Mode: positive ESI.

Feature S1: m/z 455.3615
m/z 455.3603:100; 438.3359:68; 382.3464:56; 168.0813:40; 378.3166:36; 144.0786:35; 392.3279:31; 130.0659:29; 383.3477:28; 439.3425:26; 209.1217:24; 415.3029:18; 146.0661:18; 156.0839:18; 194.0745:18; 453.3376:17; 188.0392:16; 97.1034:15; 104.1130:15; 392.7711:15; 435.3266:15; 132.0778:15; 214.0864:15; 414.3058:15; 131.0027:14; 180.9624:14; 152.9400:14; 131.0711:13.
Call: Precursor loses NH3 to 438.3359. Tentative formulas, best first: C24H47N4O4+, score 0.48. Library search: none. tR 11.0 min.

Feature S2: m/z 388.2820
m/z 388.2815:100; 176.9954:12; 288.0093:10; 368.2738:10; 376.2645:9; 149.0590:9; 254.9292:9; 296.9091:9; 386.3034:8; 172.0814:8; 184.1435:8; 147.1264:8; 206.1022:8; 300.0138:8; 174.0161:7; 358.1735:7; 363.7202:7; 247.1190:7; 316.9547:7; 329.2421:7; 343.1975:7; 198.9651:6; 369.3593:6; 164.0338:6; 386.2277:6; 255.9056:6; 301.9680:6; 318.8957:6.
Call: Tentative composition C22H39NNaO3+. This ion alone may not settle the call. tR 11.7 min.

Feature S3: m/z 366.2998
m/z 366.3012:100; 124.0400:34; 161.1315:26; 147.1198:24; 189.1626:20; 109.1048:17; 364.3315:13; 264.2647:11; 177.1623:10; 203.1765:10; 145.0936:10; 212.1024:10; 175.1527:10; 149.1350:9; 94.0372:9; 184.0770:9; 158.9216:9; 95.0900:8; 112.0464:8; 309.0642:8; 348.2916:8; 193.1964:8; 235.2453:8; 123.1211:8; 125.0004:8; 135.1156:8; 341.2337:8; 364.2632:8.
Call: Tentative composition C22H40NO3+. tR 11.7 min.

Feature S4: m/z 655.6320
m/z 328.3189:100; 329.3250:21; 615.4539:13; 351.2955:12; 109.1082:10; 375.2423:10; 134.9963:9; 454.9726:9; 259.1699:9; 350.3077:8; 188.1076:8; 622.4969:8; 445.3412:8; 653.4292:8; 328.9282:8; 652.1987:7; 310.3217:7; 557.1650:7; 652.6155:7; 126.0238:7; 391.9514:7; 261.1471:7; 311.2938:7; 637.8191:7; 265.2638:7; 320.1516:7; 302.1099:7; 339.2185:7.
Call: The ion at 328.3189 would be the monomer if this is a proton-bound dimer. Tentative formulas, best first: C40H83N2O4+, score 0.09. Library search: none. tR 12.1 min.

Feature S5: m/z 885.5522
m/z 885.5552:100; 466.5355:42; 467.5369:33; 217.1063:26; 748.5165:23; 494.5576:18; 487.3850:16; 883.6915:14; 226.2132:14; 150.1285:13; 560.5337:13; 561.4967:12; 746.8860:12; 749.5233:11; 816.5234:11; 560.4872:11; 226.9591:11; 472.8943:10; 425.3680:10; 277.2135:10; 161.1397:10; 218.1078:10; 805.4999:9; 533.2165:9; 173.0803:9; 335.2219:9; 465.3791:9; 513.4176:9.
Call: Fragments with one fitting formula: 161.1397 C6H17N4O+, 150.1285 C10H16N+. No formula scored well. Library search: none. tR 13.5 min.

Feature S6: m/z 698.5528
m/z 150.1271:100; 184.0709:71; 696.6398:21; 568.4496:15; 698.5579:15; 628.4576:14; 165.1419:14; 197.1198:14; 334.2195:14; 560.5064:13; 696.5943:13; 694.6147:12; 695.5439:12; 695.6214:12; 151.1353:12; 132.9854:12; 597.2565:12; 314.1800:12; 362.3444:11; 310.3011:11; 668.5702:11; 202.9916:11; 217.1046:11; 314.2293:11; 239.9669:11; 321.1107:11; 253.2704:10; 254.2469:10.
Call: Tentative composition C40H77NO6P+. This ion alone may not settle the call. tR 13.9 min.
Peaks: 150.1271: C10H16N+; 184.0709: C5H15NO4P+; 254.2469: C16H32NO+; 362.3444: C24H44NO+

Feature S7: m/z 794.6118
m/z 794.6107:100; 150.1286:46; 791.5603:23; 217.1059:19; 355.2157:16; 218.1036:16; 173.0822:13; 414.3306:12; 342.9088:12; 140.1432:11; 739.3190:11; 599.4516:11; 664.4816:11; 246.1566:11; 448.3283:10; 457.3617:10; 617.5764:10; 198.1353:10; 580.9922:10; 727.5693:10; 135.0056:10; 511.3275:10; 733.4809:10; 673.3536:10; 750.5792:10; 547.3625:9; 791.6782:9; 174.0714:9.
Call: Fragments with one fitting formula: 150.1286 C10H16N+, 140.1432 C9H18N+. No formula scored well. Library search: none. tR 13.9 min.

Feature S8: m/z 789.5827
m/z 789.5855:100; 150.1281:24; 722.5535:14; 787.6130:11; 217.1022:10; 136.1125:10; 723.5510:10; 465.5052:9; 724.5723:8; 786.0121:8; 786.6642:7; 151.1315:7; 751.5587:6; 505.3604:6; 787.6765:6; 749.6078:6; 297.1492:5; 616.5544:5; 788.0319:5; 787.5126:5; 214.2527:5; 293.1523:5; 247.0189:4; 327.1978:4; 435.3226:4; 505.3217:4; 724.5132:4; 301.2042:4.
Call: Fragments with one fitting formula: 150.1281 C10H16N+, 136.1125 C9H14N+. No formula scored well. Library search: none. tR 14.0 min.

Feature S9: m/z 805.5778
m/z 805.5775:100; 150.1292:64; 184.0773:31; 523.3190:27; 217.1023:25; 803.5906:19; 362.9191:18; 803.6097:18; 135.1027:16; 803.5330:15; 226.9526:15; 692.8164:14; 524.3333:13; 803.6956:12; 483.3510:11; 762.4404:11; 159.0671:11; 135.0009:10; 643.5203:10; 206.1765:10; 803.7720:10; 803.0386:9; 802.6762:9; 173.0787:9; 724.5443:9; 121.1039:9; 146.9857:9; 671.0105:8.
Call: Precursor loses C6H10O5 to 643.5203. Fragments with one fitting formula: 150.1292 C10H16N+. No formula scored well. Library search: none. tR 14.5 min.

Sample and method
Organism: Streptococcus gordonii
MS platform: maXis
Run details: material: biofilm extract
Study: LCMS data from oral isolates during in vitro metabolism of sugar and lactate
